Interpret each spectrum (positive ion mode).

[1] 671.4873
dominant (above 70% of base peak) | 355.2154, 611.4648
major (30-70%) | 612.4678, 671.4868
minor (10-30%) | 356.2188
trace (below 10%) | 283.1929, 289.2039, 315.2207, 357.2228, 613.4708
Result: Ion formula probably C39H68NaO7+. Retention 601 s.

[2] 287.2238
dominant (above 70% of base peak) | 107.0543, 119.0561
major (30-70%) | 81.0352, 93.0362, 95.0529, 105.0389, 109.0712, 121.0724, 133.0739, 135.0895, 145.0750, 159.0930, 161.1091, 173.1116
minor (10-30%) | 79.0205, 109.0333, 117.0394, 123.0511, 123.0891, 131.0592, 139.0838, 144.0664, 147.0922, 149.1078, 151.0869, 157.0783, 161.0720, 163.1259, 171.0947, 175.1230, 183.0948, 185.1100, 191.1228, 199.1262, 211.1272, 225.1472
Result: Small ions: 149.1078 C9H13N2+. Retention 551 s.

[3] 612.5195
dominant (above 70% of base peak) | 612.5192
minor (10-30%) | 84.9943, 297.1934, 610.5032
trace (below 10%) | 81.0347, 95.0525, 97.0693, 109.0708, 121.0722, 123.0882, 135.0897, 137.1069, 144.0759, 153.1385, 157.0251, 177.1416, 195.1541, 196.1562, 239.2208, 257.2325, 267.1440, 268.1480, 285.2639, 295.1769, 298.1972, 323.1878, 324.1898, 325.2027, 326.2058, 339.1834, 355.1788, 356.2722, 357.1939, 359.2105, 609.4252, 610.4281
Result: Small ions: 153.1385 C9H17N2+, 137.1069 C8H13N2+. Retention 551 s.

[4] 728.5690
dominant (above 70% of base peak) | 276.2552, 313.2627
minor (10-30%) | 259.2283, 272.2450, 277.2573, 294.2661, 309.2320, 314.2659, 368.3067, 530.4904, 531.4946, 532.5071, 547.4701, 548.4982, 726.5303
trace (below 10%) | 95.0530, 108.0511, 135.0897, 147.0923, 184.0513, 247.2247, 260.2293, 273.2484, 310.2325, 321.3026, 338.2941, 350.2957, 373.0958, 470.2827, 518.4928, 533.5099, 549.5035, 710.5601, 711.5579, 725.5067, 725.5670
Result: Ion formula probably C41H78NO9+. Retention 556 s.

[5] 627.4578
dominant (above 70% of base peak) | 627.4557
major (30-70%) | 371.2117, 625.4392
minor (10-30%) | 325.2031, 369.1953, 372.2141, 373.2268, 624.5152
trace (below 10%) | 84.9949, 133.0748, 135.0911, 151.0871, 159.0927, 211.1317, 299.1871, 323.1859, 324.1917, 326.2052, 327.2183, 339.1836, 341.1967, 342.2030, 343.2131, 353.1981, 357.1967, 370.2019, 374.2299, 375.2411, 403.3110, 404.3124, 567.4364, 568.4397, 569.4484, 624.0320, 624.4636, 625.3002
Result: Neutral losses: C2H4O2 to 567.4364. Small ions: 135.0911 C8H11N2+. Retention 590 s.

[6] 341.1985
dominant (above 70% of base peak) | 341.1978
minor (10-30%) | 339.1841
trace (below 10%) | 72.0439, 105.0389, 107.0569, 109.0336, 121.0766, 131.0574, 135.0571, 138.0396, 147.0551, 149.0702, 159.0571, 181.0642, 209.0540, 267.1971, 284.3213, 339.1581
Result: Neutral losses: C2H2O3 to 267.1971. Small ions: 72.0439 C3H6NO+. Retention 571 s.

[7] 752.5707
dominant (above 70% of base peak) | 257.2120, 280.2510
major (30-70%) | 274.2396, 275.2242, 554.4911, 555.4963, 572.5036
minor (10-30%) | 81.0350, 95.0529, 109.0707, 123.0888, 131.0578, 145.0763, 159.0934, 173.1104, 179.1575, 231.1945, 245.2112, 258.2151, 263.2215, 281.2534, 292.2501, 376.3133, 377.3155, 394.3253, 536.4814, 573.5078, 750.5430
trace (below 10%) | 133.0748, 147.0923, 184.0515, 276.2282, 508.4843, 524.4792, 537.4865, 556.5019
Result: Ion formula probably C43H78NO9+. Another ion of the same compound would help confirm this. Retention 560 s.

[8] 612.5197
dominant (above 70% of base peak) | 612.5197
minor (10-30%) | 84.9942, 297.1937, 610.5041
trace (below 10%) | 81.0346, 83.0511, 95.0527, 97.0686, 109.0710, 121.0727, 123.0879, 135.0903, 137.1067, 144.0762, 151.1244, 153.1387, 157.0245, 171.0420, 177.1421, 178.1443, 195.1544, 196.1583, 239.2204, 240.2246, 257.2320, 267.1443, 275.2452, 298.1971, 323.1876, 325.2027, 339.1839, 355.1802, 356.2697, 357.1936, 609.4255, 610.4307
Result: Small ions: 153.1387 C9H17N2+, 144.0762 C5H10N3O2+. Retention 554 s.

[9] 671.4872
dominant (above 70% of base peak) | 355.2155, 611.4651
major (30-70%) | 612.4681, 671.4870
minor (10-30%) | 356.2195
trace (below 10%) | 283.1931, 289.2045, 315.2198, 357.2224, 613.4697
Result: Ion formula probably C39H68NaO7+. Retention 599 s.

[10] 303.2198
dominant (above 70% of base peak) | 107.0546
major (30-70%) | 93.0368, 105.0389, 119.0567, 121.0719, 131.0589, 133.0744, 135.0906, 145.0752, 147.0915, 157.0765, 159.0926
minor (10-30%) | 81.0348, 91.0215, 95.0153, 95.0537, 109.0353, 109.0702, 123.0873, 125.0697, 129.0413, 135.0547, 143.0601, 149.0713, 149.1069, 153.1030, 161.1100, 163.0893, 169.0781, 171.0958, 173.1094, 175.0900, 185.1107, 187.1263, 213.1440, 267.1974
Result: Neutral losses: 2 H2O to 267.1974. Small ions: 157.0765 C10H9N2+. Retention 584 s.

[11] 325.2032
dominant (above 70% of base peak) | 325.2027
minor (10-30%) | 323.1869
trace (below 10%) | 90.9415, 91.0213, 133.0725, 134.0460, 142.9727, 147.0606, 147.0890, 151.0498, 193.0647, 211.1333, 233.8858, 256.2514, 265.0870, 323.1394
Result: No annotation. Retention 562 s.

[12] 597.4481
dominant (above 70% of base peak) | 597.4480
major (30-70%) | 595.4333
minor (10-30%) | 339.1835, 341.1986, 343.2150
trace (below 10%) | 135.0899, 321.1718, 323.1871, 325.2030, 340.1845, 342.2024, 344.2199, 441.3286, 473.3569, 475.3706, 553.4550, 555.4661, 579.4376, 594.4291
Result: Tentative formulas, best first: C33H61N2O7+ 0.78. If right, neutral C33H60N2O7, [M+H]+. Retention 594 s.

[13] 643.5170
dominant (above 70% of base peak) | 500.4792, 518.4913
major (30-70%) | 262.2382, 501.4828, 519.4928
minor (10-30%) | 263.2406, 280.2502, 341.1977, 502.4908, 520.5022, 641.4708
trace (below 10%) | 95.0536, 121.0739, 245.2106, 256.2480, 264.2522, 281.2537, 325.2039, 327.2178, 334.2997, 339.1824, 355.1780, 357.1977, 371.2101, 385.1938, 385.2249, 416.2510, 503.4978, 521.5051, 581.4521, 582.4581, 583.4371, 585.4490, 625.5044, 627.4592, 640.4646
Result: Tentative formulas, best first: C36H72N2O5P+ 0.40. Retention 574 s.

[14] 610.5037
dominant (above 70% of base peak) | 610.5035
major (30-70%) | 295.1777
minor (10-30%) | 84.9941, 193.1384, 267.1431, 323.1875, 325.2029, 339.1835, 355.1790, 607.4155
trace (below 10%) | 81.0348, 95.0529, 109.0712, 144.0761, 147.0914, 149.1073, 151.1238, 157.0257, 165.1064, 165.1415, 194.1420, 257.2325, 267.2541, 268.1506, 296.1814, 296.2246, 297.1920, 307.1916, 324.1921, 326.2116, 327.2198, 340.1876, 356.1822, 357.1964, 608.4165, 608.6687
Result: Small ions: 149.1073 C9H13N2+. Retention 541 s.

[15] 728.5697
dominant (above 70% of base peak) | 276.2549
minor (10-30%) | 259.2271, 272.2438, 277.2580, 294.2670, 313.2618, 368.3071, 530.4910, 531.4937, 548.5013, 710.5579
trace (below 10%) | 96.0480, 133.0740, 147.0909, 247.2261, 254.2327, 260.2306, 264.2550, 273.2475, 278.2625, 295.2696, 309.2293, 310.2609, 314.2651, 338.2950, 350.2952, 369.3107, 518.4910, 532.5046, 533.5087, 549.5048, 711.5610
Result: Ion formula probably C41H78NO9+. A better scan would help confirm this. Retention 554 s.

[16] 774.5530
dominant (above 70% of base peak) | 774.5525 [precursor]
minor (10-30%) | 184.0518 [C12H8O2+•]
trace (below 10%) | 157.0248, 185.0565, 346.2643, 494.3074, 612.5016, 613.4991, 771.5430, 772.5425, 772.6235
Result: Likely the lipid HexCer 37:4;O3 (C43H77NO9, [M+Na]+). A better scan would help confirm this. Confidence 0.75. Retention 561 s.

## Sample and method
Sample origin: Sarcophyton glaucum
Instrument: maXis
Preparation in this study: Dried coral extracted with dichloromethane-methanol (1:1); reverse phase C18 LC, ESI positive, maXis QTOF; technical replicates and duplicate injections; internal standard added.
Setting: Short Drop-Off
Method: C18 reverse phase, ESI positive, maXis
Material: soft coral crude extract
Latitude and longitude as deposited: 7.27 N, 134.53 E
Strain: S. glaucum clade F
Extract: dichloromethane-methanol (1:1)
Project: Sarcophyton coral samples from Palau
